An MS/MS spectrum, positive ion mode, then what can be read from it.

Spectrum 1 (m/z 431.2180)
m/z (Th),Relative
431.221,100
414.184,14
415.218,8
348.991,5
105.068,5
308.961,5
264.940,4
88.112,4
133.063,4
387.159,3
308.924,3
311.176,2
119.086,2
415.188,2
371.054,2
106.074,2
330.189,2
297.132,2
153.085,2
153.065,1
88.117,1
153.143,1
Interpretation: Small ions: 119.086 C9H11+, 88.112 C5H14N+. No confident formula. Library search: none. Eluted at 34 s.

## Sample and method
Study design: Macrophages from wild type and RAGE knockout mice were left untreated or exposed to BSA control, palmitate plus oleate, or conditioned media from adipocytes treated with BSA or palmitate plus oleate. The study examines how fatty acids and genotype affect macrophage lipid levels, with 4 replicates per group.
Run details: method: QTOF positive mode; material: lipid standards; run type: standard
Data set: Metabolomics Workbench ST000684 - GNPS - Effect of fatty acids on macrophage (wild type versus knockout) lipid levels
